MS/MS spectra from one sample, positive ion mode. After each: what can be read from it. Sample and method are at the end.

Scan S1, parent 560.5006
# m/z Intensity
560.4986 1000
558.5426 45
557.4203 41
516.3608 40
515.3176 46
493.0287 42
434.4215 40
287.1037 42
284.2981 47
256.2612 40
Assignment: The ion is C34H67NNaO3+. Another ion of the same compound would help confirm this. RT = 753 s

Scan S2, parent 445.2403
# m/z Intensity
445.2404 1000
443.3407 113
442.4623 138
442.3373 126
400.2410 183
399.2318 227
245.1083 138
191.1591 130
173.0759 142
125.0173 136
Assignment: Ion formula probably C24H31F2N4O2+. RT = 698 s

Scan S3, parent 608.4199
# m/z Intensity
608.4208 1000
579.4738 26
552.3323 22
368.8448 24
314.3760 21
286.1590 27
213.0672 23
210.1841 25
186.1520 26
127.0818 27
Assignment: Ion formula probably C36H60NNaO3P+. Another ion of the same compound would help confirm this. RT = 703 s

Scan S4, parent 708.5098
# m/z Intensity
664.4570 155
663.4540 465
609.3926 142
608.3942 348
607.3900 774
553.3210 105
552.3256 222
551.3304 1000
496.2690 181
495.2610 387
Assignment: Losses from the precursor: C2H7N to 663.4540. Formula candidates: C37H76NO7P2+ (83% of fragment height). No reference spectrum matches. RT = 771 s

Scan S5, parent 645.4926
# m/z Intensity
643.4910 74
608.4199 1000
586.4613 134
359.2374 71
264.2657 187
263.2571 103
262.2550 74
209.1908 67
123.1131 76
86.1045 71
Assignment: Ion formula probably C35H70N2O6P+. A better scan would help confirm this. Much of the strong signal is not assigned to this ion. RT = 705 s

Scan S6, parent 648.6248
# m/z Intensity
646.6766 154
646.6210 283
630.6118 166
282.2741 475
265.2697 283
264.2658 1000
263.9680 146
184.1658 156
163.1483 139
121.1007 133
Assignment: Ion formula probably C42H82NO3+. Much of the strong signal is not assigned to this ion. RT = 763 s

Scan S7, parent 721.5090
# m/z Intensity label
686.4289 74
685.4352 1000
664.4662 137
663.4545 288 C42H64O4P+ (C2H6N2 lost)
608.3955 165
607.3933 393 C38H56O4P+
577.5193 96
552.3320 237
551.3322 279 C34H48O4P+
495.2677 178 C30H40O4P+
Assignment: Ion formula probably C44H70N2O4P+. Another ion of the same compound would help confirm this. RT = 779 s

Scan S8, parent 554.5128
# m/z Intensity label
552.6362 126
282.2786 417 C18H36NO+
270.2415 85 C16H32NO2+
265.2731 180
264.2681 1000 C18H34N+
253.2761 100
252.2665 572 C17H34N+
109.1048 124
97.1002 100 C7H13+
87.0424 100
Assignment: Probably Cer 34:1;O3, C34H67NO4, as [M+H]+. RT = 712 s

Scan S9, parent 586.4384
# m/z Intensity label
586.4412 218 C36H61NO3P+ (precursor)
532.3828 118
531.3812 155
530.3755 567 C32H53NO3P+ (C4H8 lost)
475.3176 246
474.3139 1000 C28H45NO3P+
419.2514 124
418.2483 265 C24H37NO3P+
363.1880 109
362.1902 194 C20H29NO3P+
Assignment: Likely formula C36H60NO3P ([M+H]+, ion C36H61NO3P+). Class: Benzene and substituted derivatives. RT = 703 s.
Chance of each structure for C36H60NO3P [M+H]+: CCCCN(CCCC)P(=O)(Oc1ccc(C(C)(C)C)cc1C(C)(C)C)Oc1ccc(C(C)(C)C)cc1C(C)(C)C (in silico) 0.11; CC(C)(C)c1cc(C(C)(C)C)c(OP(N)(=O)Oc2c(C(C)(C)C)cc(C(C)(C)C)cc2C(C)(C)C)c(C(C)(C)C)c1 (in silico) 0.03; other 0.86

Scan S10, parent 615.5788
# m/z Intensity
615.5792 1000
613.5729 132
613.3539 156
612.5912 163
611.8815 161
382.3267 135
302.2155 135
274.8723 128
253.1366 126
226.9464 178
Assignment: Ion formula probably C38H76N2NaO2+. Another ion of the same compound would help confirm this. Much of the strong signal is not assigned to this ion. RT = 788 s

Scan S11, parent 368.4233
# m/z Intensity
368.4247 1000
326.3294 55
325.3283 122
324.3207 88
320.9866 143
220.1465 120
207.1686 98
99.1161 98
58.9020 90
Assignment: The ion is C25H54N+. A better scan would help confirm this. RT = 769 s

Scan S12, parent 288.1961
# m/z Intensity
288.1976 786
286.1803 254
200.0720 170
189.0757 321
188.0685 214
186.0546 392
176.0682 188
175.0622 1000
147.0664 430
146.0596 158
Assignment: The ion is C18H26NO2+. RT = 787 s

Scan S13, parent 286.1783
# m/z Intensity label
284.3314 168
188.1036 235
188.0706 300 C11H10NO2+ (C7H14 lost)
187.0541 289
186.0539 1000 C11H8NO2+
185.0057 145
176.0704 313 C10H10NO2+
175.0626 601
146.0582 261
129.0587 138
Assignment: Likely formula C18H23NO2 ([M+H]+, ion C18H24NO2+). A better scan would help confirm this. RT = 762 s

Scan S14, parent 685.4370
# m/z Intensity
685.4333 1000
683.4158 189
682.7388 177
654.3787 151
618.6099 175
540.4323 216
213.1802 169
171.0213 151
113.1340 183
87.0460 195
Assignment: The ion is C42H63NaO4P+. Another ion of the same compound would help confirm this. RT = 767 s

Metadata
Organism listed for the study: Homo sapiens
Mass spectrometer: maXis
Preparation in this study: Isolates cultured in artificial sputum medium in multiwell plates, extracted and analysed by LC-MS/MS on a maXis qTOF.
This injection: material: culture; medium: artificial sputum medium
Dataset: CF Strains ASM Media
